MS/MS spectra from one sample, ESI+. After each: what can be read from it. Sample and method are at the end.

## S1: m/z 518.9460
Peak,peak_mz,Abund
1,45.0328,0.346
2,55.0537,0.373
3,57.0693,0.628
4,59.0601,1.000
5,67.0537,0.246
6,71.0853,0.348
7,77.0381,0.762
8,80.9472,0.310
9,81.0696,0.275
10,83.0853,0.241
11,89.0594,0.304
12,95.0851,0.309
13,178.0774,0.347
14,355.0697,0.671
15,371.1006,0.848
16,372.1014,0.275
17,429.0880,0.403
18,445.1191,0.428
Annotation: Low-mass fragments fit 89.0594 C4H9O2+, 83.0853 C6H11+, 81.0696 C6H9+, 71.0853 C5H11+, 59.0601 C2H7N2+. Retention 1145 s.

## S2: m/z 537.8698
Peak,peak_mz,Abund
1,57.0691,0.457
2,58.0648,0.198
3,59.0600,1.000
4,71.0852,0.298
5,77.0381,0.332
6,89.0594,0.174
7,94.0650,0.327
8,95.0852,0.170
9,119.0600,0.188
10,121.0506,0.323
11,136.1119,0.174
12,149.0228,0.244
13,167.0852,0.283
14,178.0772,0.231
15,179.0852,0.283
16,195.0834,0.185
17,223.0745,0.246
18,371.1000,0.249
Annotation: Low-mass fragments fit 136.1119 C9H14N+, 119.0600 C7H7N2+, 95.0852 C7H11+, 94.0650 C6H8N+, 89.0594 C4H9O2+, 71.0852 C5H11+, 59.0600 C2H7N2+, 58.0648 C3H8N+. Retention 1142 s.

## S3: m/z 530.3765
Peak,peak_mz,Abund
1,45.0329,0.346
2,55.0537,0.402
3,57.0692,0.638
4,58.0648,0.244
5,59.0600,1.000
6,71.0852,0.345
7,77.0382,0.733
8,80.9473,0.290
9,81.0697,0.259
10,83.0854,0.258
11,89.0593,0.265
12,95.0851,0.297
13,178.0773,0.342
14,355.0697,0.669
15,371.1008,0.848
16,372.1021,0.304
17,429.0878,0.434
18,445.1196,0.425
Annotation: Low-mass fragments fit 89.0593 C4H9O2+, 83.0854 C6H11+, 81.0697 C6H9+, 77.0382 C6H5+, 71.0852 C5H11+, 59.0600 C2H7N2+, 58.0648 C3H8N+. Retention 1142 s.

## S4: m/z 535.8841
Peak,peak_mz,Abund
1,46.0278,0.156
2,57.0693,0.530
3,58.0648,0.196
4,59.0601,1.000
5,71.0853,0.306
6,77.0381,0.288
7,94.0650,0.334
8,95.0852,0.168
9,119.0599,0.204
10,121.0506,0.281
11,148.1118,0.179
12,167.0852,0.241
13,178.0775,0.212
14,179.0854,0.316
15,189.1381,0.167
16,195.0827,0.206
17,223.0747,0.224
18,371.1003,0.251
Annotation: Low-mass fragments fit 148.1118 C10H14N+, 95.0852 C7H11+, 94.0650 C6H8N+, 71.0853 C5H11+, 59.0601 C2H7N2+, 58.0648 C3H8N+. Retention 1147 s.

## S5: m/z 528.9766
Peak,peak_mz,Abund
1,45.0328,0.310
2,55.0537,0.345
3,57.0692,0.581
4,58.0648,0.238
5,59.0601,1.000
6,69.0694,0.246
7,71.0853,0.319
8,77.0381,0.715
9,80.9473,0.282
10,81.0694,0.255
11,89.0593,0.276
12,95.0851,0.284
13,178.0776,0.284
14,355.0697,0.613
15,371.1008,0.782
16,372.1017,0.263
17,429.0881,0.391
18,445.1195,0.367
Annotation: Low-mass fragments fit 71.0853 C5H11+, 59.0601 C2H7N2+, 58.0648 C3H8N+. Retention 1145 s.

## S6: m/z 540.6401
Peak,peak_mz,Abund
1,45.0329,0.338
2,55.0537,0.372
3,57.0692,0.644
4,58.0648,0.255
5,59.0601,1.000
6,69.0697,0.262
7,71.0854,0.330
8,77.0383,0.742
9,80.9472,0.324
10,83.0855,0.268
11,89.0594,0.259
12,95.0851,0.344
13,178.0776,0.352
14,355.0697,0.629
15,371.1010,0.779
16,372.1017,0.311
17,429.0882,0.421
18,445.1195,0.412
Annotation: Low-mass fragments fit 89.0594 C4H9O2+, 83.0855 C6H11+, 77.0383 C6H5+, 71.0854 C5H11+, 69.0697 C5H9+, 59.0601 C2H7N2+, 58.0648 C3H8N+. Retention 1148 s.

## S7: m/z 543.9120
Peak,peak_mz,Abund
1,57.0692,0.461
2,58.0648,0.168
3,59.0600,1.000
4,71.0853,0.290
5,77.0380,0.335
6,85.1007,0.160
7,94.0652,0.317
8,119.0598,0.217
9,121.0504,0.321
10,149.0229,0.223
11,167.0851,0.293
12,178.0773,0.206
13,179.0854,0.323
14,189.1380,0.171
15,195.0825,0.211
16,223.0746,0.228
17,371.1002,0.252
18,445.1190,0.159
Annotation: Low-mass fragments fit 94.0652 C6H8N+, 71.0853 C5H11+, 59.0600 C2H7N2+, 58.0648 C3H8N+. Retention 1144 s.

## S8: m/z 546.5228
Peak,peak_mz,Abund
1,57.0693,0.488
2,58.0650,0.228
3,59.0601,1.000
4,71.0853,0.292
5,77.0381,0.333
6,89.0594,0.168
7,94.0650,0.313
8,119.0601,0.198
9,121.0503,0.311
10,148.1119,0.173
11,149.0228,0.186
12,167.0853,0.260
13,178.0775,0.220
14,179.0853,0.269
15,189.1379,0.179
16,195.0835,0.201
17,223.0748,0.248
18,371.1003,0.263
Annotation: Low-mass fragments fit 148.1119 C10H14N+, 119.0601 C7H7N2+, 94.0650 C6H8N+, 89.0594 C4H9O2+, 71.0853 C5H11+, 59.0601 C2H7N2+, 58.0650 C3H8N+. Retention 1146 s.

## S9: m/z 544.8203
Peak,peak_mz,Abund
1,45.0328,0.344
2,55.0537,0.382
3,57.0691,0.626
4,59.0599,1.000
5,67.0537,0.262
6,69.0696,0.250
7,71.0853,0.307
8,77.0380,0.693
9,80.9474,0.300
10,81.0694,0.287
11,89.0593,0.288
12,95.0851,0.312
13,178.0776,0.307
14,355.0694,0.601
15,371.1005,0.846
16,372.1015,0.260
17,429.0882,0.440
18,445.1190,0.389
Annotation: Low-mass fragments fit 89.0593 C4H9O2+, 71.0853 C5H11+, 69.0696 C5H9+. Retention 1143 s.

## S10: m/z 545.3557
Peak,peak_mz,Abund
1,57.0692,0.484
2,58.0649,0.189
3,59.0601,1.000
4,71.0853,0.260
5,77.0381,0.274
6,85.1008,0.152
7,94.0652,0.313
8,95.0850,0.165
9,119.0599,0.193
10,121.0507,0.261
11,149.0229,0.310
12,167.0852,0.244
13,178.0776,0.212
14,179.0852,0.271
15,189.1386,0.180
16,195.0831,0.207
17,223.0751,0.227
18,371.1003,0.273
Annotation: Low-mass fragments fit 94.0652 C6H8N+, 85.1008 C6H13+, 71.0853 C5H11+, 59.0601 C2H7N2+, 58.0649 C3H8N+. Retention 1141 s.

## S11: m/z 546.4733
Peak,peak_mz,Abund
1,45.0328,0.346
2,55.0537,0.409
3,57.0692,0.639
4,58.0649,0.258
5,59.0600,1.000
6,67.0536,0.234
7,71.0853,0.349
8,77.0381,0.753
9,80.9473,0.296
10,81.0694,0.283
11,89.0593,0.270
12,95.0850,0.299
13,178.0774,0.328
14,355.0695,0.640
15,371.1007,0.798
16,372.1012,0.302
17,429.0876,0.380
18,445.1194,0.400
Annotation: Low-mass fragments fit 71.0853 C5H11+, 59.0600 C2H7N2+, 58.0649 C3H8N+. Retention 1146 s.

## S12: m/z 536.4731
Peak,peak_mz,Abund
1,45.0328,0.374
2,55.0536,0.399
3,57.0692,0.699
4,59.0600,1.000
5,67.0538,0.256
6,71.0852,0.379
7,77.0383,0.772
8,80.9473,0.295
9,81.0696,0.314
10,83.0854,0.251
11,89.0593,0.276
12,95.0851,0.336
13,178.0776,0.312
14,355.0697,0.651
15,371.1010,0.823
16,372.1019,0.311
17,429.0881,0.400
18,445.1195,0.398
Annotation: Low-mass fragments fit 95.0851 C7H11+, 83.0854 C6H11+, 81.0696 C6H9+, 77.0383 C6H5+, 71.0852 C5H11+, 67.0538 C5H7+, 59.0600 C2H7N2+. Retention 1141 s.

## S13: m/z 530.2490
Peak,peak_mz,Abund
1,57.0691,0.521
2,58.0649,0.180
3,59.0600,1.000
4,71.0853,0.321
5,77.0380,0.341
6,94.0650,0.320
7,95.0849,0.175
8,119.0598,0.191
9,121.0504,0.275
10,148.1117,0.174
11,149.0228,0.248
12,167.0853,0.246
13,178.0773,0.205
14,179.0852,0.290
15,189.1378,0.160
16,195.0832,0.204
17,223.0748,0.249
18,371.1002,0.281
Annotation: Low-mass fragments fit 148.1117 C10H14N+, 94.0650 C6H8N+, 71.0853 C5H11+, 59.0600 C2H7N2+, 58.0649 C3H8N+. Retention 1143 s.

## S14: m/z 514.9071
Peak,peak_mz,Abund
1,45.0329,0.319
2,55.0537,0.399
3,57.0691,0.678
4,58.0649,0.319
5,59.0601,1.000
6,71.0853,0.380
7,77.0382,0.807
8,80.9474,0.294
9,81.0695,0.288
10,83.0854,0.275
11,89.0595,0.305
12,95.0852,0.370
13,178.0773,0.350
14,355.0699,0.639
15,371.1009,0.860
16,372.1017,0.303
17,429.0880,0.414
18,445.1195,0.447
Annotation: Low-mass fragments fit 95.0852 C7H11+, 89.0595 C4H9O2+, 83.0854 C6H11+, 81.0695 C6H9+, 77.0382 C6H5+, 71.0853 C5H11+, 59.0601 C2H7N2+, 58.0649 C3H8N+. Retention 1148 s.

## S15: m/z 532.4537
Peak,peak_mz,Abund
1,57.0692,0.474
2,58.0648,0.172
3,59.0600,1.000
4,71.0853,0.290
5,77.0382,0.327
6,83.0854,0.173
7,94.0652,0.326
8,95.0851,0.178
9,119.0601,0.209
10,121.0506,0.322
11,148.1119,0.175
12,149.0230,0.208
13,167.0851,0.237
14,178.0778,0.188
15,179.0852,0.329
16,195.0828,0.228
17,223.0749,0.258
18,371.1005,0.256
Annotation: Low-mass fragments fit 149.0230 C8H5O3+, 148.1119 C10H14N+, 119.0601 C7H7N2+, 94.0652 C6H8N+, 83.0854 C6H11+, 77.0382 C6H5+, 71.0853 C5H11+, 59.0600 C2H7N2+, 58.0648 C3H8N+. Retention 1144 s.

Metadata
Species named by the depositors: Water
Material: drinking water passive sampler extract
Method: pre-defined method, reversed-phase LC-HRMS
Keywords: Network
